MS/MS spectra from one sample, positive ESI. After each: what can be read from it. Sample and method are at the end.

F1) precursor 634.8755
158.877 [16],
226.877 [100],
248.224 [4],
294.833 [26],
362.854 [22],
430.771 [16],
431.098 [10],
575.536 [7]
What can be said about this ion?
Reads as inorganic or metal-containing ion. Eluted at 5.3 min.

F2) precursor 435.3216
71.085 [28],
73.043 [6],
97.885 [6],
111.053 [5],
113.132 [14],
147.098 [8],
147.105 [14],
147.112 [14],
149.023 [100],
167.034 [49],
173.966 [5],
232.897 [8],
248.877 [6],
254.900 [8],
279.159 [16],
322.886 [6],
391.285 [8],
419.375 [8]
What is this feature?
Small ions: 147.112 C6H15N2O2+, 113.132 C8H17+, 71.085 C5H11+. Formula: undetermined. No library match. Eluted at 5.4 min.

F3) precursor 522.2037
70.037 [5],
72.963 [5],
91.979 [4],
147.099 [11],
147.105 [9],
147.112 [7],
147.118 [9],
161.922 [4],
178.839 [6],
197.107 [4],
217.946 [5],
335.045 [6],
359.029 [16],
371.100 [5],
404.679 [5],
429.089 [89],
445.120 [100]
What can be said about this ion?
Reads as siloxane background ion. Eluted at 5.2 min.

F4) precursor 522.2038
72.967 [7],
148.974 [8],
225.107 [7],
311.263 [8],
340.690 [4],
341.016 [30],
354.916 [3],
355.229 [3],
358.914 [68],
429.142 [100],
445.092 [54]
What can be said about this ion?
Reads as siloxane background ion. A better scan would help confirm this. Eluted at 5.3 min.

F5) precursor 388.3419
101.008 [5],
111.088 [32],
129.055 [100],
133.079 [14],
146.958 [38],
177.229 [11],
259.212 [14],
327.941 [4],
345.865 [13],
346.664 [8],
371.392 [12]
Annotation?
Tentative composition C22H46NO4+. Eluted at 5.0 min.

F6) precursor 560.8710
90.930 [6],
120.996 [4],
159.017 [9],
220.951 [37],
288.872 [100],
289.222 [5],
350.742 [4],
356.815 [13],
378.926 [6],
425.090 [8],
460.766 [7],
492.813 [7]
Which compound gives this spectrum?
Reads as inorganic or metal-containing ion. Eluted at 5.1 min.

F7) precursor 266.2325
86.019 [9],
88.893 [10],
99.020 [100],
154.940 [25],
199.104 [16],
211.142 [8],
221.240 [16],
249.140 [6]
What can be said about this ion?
Ion formula C13H32NO4+; adduct and structure open. This ion alone may not settle the call. Some main peaks are unassigned, so the spectrum may be mixed. Eluted at 5.3 min.

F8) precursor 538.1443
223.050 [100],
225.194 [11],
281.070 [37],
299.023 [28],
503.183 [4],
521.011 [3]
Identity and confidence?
Reads as siloxane background ion. A better scan would help confirm this. Eluted at 5.5 min.

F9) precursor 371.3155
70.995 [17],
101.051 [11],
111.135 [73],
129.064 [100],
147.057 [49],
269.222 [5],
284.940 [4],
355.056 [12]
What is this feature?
Ion formula C22H43O4+; adduct and structure open. A better scan would help confirm this. Some main peaks are unassigned, so the spectrum may be mixed. Eluted at 5.4 min.

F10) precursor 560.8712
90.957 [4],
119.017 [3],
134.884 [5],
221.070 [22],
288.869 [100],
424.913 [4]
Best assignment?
Reads as inorganic or metal-containing ion. Eluted at 5.0 min.

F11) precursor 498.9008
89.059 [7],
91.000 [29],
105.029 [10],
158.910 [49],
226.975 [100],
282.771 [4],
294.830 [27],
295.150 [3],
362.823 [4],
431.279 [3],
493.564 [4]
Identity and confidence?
Reads as inorganic or metal-containing ion. A better scan would help confirm this. Eluted at 5.4 min.

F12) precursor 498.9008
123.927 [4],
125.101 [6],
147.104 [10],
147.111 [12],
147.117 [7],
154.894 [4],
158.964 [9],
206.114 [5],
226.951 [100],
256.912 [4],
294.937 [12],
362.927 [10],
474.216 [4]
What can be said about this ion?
Reads as inorganic or metal-containing ion. Eluted at 5.4 min.

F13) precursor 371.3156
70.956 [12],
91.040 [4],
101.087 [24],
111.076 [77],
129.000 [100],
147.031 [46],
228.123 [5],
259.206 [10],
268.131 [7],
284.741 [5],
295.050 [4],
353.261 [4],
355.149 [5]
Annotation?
Ion formula C22H43O4+; adduct and structure open. A better scan would help confirm this. Some main peaks are unassigned, so the spectrum may be mixed. Eluted at 5.2 min.

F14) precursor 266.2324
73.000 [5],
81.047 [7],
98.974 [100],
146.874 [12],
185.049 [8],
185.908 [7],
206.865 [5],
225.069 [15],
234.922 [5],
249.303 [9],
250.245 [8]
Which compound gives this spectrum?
Tentative composition C13H32NO4+. This ion alone may not settle the call. Some main peaks are unassigned, so the spectrum may be mixed. Eluted at 4.9 min.

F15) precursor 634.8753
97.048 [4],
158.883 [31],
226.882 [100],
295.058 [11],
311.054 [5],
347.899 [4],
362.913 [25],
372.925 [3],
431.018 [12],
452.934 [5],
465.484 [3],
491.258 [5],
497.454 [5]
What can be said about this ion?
Reads as inorganic or metal-containing ion. Eluted at 5.3 min.

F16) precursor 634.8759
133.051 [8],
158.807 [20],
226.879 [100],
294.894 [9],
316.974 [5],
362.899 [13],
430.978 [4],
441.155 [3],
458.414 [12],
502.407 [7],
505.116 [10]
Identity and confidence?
Reads as inorganic or metal-containing ion. Eluted at 5.2 min.

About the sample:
Sample origin: Komagataella phaffii
MS platform: Orbitrap ID-X
Preparation in this study: Reverse phase Acquity HSS T3 column (2.1x150 mm, 1.8 um), ACN/water and IPA/ACN with ammonium formate and formic acid, 23 min gradient; Orbitrap ID-X, positive mode, MSn with ion trap MS3.
Material: yeast cells
Method: reverse phase, positive mode, MSn (MS3) on Orbitrap ID-X
Data set: Komagataella phaffii lipids RP IDX
Tags: yeast, RP, lipids
